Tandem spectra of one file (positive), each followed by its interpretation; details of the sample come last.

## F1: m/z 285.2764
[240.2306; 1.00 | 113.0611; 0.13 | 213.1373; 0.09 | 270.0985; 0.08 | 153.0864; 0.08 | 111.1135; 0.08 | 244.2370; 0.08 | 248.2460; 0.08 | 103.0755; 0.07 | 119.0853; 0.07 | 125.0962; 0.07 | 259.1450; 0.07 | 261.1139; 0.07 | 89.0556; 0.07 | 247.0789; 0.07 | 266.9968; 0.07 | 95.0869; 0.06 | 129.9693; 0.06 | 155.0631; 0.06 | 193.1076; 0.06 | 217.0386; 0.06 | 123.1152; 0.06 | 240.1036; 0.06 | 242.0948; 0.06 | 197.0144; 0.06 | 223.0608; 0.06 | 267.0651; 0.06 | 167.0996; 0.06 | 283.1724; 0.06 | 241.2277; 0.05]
Ion formula probably C18H37O2+. This scan alone may not settle the call. tR 271 s.

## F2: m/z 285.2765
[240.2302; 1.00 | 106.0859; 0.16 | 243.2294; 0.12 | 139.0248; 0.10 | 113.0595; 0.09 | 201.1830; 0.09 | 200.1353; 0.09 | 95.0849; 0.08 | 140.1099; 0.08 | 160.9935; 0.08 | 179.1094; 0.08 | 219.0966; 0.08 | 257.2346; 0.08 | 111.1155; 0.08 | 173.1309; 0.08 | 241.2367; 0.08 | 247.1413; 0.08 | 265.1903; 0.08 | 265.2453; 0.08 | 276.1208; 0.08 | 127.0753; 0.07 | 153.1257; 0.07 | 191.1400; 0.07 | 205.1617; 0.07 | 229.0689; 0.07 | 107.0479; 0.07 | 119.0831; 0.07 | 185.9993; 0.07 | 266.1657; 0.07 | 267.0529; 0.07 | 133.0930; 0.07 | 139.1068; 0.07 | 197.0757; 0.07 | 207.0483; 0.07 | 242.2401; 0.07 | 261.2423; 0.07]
Ion formula probably C18H37O2+. This scan alone may not settle the call. tR 274 s.

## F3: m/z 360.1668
[163.0734; 1.00 "C10H11O2+ (C6H15NO6 lost)" | 105.0324; 0.36 "C7H5O+" | 164.0767; 0.26 | 301.1020; 0.03 | 137.0300; 0.03 | 109.1002; 0.03 | 197.1231; 0.03 | 106.0372; 0.02 | 265.0639; 0.02 | 323.0533; 0.02 | 119.0830; 0.02 | 135.1120; 0.02 | 165.0780; 0.02 | 207.1455; 0.02 | 325.2045; 0.02 | 345.2299; 0.02 | 143.1121; 0.02 | 145.0666; 0.02 | 185.1298; 0.02 | 205.1587; 0.02 | 275.1337; 0.02 | 317.0389; 0.02]
Ion formula probably C16H26NO8+. This scan alone may not settle the call. tR 294 s.

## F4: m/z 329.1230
[149.0582; 1.00 "C9H9O2+ (C7H8N4O2 lost)" | 163.0742; 0.38 "C10H11O2+ (C6H6N4O2 lost)" | 105.0322; 0.33 "C7H5O+" | 119.0450; 0.27 "C3H7N2O3+" | 164.0754; 0.13 | 150.0624; 0.11 | 295.2326; 0.10 | 293.2088; 0.07 | 137.1325; 0.06 | 327.0709; 0.06 | 149.0253; 0.06 | 273.1916; 0.06 | 287.1709; 0.06 | 192.1032; 0.06 | 193.1269; 0.05 | 279.1519; 0.05 | 302.1138; 0.05 "C15H16N3O4+ (HCN lost)" | 165.0754; 0.05 "C7H9N4O+ (C9H8O3 lost)" | 185.0881; 0.05 | 286.2898; 0.05 | 305.1173; 0.05 | 91.0487; 0.05 "C2H7N2O2+" | 145.0787; 0.05 | 171.1328; 0.05 | 247.1850; 0.05 | 293.2469; 0.05 | 141.1236; 0.05 | 155.1051; 0.05 | 172.0000; 0.05 | 263.1980; 0.04 | 290.1739; 0.04 | 295.1794; 0.04 | 313.2094; 0.04 | 294.2076; 0.04 | 275.1920; 0.04 | 285.2803; 0.03]
Ion formula probably C16H17N4O4+. This scan alone may not settle the call. tR 340 s.

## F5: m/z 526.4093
[509.4034; 1.00 | 327.2002; 0.47 | 510.4065; 0.30 | 177.1095; 0.21 | 133.0842; 0.16 | 221.1358; 0.10 | 328.2023; 0.08 | 315.2851; 0.07 "C19H39O3+" | 271.2621; 0.06 "C17H35O2+" | 511.4083; 0.06 | 239.1496; 0.05 "C10H23O6+" | 183.2102; 0.04 | 117.0911; 0.04 | 283.1770; 0.03 | 227.2341; 0.03 | 127.1441; 0.02 | 309.1862; 0.02 | 377.3138; 0.02 | 266.1625; 0.02 | 222.1372; 0.02 | 265.1641; 0.02 | 329.2052; 0.02 | 272.2652; 0.02]
Ion formula probably C30H56NO6+. Another ion of the same compound would help confirm this. tR 405 s.

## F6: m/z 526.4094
[509.4032; 1.00 | 327.2005; 0.51 | 510.4060; 0.38 | 133.0849; 0.16 | 177.1103; 0.13 | 315.2867; 0.10 "C19H39O3+" | 221.1363; 0.09 | 271.2609; 0.08 "C17H35O2+" | 328.2030; 0.07 | 511.4130; 0.07 | 183.2099; 0.06 "C13H27+" | 195.1210; 0.03 | 265.1632; 0.03 | 421.3501; 0.03 | 316.2886; 0.03 | 178.1165; 0.03 | 134.0862; 0.02 | 239.1468; 0.02 | 283.1761; 0.02 | 117.0905; 0.02 | 113.1296; 0.02 | 465.3829; 0.02]
Ion formula probably C30H56NO6+. Another ion of the same compound would help confirm this. tR 406 s.

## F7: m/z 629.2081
[337.1064; 1.00 | 163.0730; 0.98 | 105.0313; 0.88 | 164.0804; 0.68 | 325.1997; 0.53 | 365.1316; 0.51 | 151.0612; 0.47 | 315.1939; 0.47 | 502.7174; 0.47 | 107.0850; 0.46 "C8H11+" | 189.0813; 0.46 | 417.0778; 0.46 "C11H22NaO15+" | 333.1597; 0.44 | 251.0826; 0.42 | 429.1816; 0.42 "C22H30NaO7+" | 444.1762; 0.42 | 106.0362; 0.40 | 125.0618; 0.40 | 251.1960; 0.40 "C14H28NaO2+" | 315.1183; 0.40 | 473.3205; 0.40 | 605.4783; 0.40 | 149.0593; 0.39 "C9H9O2+" | 221.1215; 0.39 | 221.1437; 0.39 | 222.1157; 0.39 | 293.1653; 0.39 | 419.2122; 0.39 | 524.3238; 0.39 | 593.3783; 0.39 | 594.4368; 0.39 | 161.0970; 0.37 "C11H13O+" | 243.2406; 0.37 | 307.1558; 0.37 "C17H23O5+" | 441.3357; 0.37 | 609.2786; 0.37]
Ion formula probably C26H38NaO16+. Another ion of the same compound would help confirm this. tR 414 s.

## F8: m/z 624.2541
[163.0730; 1.00 "C10H11O2+" | 105.0318; 0.38 "C7H5O+" | 221.1147; 0.26 "C13H17O3+" | 369.1331; 0.14 "C14H25O11+" | 427.1686; 0.13 "C24H27O7+ (C2H15NO9 lost)" | 337.1015; 0.13 "C20H17O5+" | 427.3575; 0.13 | 164.0774; 0.12 | 428.3657; 0.07 | 356.7238; 0.05 | 428.1657; 0.05 "C23H26NO7+ (C3H16O9 lost)" | 461.1456; 0.05 | 215.0250; 0.05 | 620.4442; 0.05 | 99.0452; 0.04 "C5H7O2+" | 101.0237; 0.04 "C4H5O3+" | 149.8539; 0.04 | 468.2471; 0.04 | 107.0849; 0.04 "C8H11+" | 159.1145; 0.04 "C12H15+" | 325.2009; 0.04 "C18H29O5+" | 222.1084; 0.04 | 459.2860; 0.04 | 605.4221; 0.04 | 622.0352; 0.04 | 141.0929; 0.04 | 155.1050; 0.04 | 165.0809; 0.04 | 469.2888; 0.04 | 537.2768; 0.04 | 113.0223; 0.04 | 141.1089; 0.04 | 142.0983; 0.04 | 227.0212; 0.04 | 291.1736; 0.04 | 335.2298; 0.04]
Ion formula probably C26H42NO16+. This scan alone may not settle the call. tR 416 s.

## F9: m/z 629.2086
[163.0735; 1.00 | 261.1054; 0.50 "C13H18NaO4+" | 164.0772; 0.36 | 105.0305; 0.30 "C5H6NaO+" | 446.3655; 0.29 | 428.3591; 0.27 | 296.1922; 0.25 | 253.1184; 0.24 | 424.1845; 0.24 | 251.1863; 0.22 "C12H27O5+" | 300.1540; 0.22 | 429.1907; 0.22 | 103.0400; 0.21 "C4H7O3+" | 106.0345; 0.21 | 231.1407; 0.21 | 288.1182; 0.21 | 288.2026; 0.21 | 327.2549; 0.21 "C19H35O4+" | 355.2721; 0.21 | 387.2125; 0.21 | 427.3558; 0.21 | 458.3023; 0.21 | 221.1112; 0.20 "C11H18NaO3+" | 113.0582; 0.19 | 149.1344; 0.19 | 349.7959; 0.19 | 356.1758; 0.19 | 359.2441; 0.19 "C19H35O6+" | 591.2993; 0.19 | 155.1050; 0.18 | 190.0063; 0.18 | 225.1200; 0.18 | 283.2591; 0.18 "C18H35O2+" | 337.1048; 0.18 | 338.1047; 0.18 | 423.3210; 0.18]
Ion formula probably C26H38NaO16+. Another ion of the same compound would help confirm this. tR 416 s.

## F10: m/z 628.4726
[611.4697; 1.00 | 612.4777; 0.46 | 415.2543; 0.26 | 285.2755; 0.24 "C18H37O2+" | 133.0847; 0.21 | 221.1329; 0.18 | 177.1094; 0.17 | 329.3021; 0.17 "C20H41O3+" | 286.2775; 0.12 | 330.2986; 0.08 "C19H40NO3+" | 134.0902; 0.08 | 374.3300; 0.08 | 309.1849; 0.08 | 175.0957; 0.08 "C8H15O4+" | 479.3858; 0.07 | 283.1727; 0.07 "C16H27O2S+" | 613.4781; 0.07 | 325.1937; 0.07 | 567.4348; 0.06 | 293.1821; 0.05 "C16H25N2O3+" | 371.2260; 0.05 "C20H35O4S+" | 416.2585; 0.05 | 285.8852; 0.05 | 352.1761; 0.05 | 131.0754; 0.05 | 315.1549; 0.05 "C19H23O4+" | 337.1005; 0.05 | 167.1097; 0.05 | 265.1674; 0.05 "C18H21N2+" | 266.1643; 0.05 | 301.2124; 0.05 | 332.0631; 0.05 | 284.0896; 0.05 | 353.2310; 0.05 | 373.3168; 0.05 "C24H41N2O+" | 310.1910; 0.04]
Ion formula probably C34H66N3O5S+. tR 437 s.
Possible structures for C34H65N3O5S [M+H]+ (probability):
  0.35 Squalamine, CC(C)C(CCC(C)C1CCC2C3C(O)CC4CC(NCCCNCCCCN)CCC4(C)C3CCC12C)OS(=O)(=O)O
  0.65 other

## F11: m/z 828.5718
[309.2757; 1.00 "C20H37O2+" | 811.5788; 0.21 | 310.2817; 0.18 | 337.0961; 0.08 | 812.5749; 0.07 | 124.1120; 0.07 | 347.2695; 0.07 | 231.1909; 0.07 | 285.1629; 0.07 | 299.2385; 0.07 "C21H31O+" | 489.3714; 0.07 | 107.0808; 0.06 | 133.0838; 0.06 | 134.1087; 0.06 | 209.1275; 0.06 "C9H22O3P+" | 215.9326; 0.06 | 285.1294; 0.06 "C14H21O6+" | 345.1524; 0.06 | 355.9095; 0.06 | 501.2855; 0.06 "C22H46O10P+" | 109.1006; 0.06 "C8H13+" | 173.1485; 0.06 | 348.2175; 0.06 "C20H30NO4+" | 441.3622; 0.06 | 475.1646; 0.06 "C21H32O10P+" | 513.2517; 0.06 | 155.0604; 0.06 | 157.1271; 0.06 | 591.4203; 0.06 | 657.3514; 0.06 | 159.1371; 0.05 "C9H19O2+" | 245.0266; 0.05 | 367.1401; 0.05 | 532.3113; 0.05 | 563.1577; 0.05 | 147.1116; 0.05]
Ion formula probably C45H83NO10P+. tR 457 s.

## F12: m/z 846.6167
[337.1025; 1.00 | 173.1514; 0.34 "C10H21O2+" | 231.1960; 0.26 "C13H27O3+" | 293.1719; 0.26 "C17H25O4+" | 289.2386; 0.24 | 471.3428; 0.24 "C23H52O7P+" | 586.0320; 0.22 | 338.1059; 0.21 | 313.2021; 0.19 | 117.0975; 0.19 | 583.9450; 0.19 | 115.1095; 0.18 "C7H15O+" | 449.6693; 0.18 | 145.0954; 0.17 | 163.0762; 0.17 "C10H11O2+" | 453.3248; 0.17 | 530.4007; 0.17 "C29H56NO7+" | 283.0752; 0.17 | 295.1909; 0.17 "C17H27O4+" | 379.3214; 0.17 | 507.3324; 0.17 | 551.4354; 0.17 | 636.8591; 0.17 | 189.1632; 0.16 "C14H21+" | 534.3223; 0.16 | 321.2584; 0.15 | 365.2341; 0.15 | 395.2781; 0.15 "C23H39O5+" | 102.0655; 0.14 | 132.0034; 0.14 | 265.1805; 0.14 "C16H25O3+" | 381.1491; 0.14 | 406.3191; 0.14 | 418.2152; 0.14 | 421.2578; 0.14 "C24H37O6+" | 533.3026; 0.14]
Ion formula probably C46H89NO10P+. This scan alone may not settle the call. tR 457 s.

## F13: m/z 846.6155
[313.2021; 1.00 | 551.4285; 0.83 "C33H59O6+" | 331.2128; 0.79 | 173.1516; 0.60 "C10H21O2+" | 231.1926; 0.58 "C13H27O3+" | 295.1917; 0.50 | 569.4309; 0.38 "C33H62O5P+" | 175.1326; 0.32 "C9H19O3+" | 332.2158; 0.27 | 115.1087; 0.26 | 463.3600; 0.25 | 829.6326; 0.24 | 844.5715; 0.24 | 314.2047; 0.24 | 337.1040; 0.22 | 379.3117; 0.21 | 553.4336; 0.21 | 552.4423; 0.21 | 718.8926; 0.21 | 221.1436; 0.19 | 429.3804; 0.19 | 589.4718; 0.19 | 151.1100; 0.19 "C10H15O+" | 333.2090; 0.17 | 459.3501; 0.17 | 105.0273; 0.16 | 218.1089; 0.16 | 301.2298; 0.16 | 337.2058; 0.16 | 338.1118; 0.16 | 417.3201; 0.16 "C23H45O6+" | 116.1100; 0.16 | 164.1113; 0.16 | 189.1469; 0.16 "C10H21O3+" | 194.1062; 0.16 | 465.3822; 0.16]
Ion formula probably C46H89NO10P+. This scan alone may not settle the call. tR 458 s.

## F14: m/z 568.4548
[551.4492; 1.00 | 552.4532; 0.29 | 327.1979; 0.16 | 133.0838; 0.16 | 177.1101; 0.10 | 313.3075; 0.09 "C20H41O2+" | 357.3334; 0.07 "C22H45O3+" | 221.1367; 0.07 | 553.4527; 0.06 | 265.1633; 0.04 | 309.1872; 0.03 | 463.3963; 0.03 | 328.2025; 0.03 | 358.3383; 0.03 | 269.2823; 0.03 | 225.2562; 0.02 | 283.1709; 0.02]
Ion formula probably C33H62NO6+. The call may need more than this one scan. tR 479 s.

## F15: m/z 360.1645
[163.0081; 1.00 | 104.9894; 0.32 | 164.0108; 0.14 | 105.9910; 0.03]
Ion formula probably C16H26NO8+. This scan alone may not settle the call. Some main peaks are unassigned, so the spectrum may be mixed. tR 570 s.

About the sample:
Organism or sample type: Homo sapiens
Acquired on: maXis
This injection: material: skin swab
Title: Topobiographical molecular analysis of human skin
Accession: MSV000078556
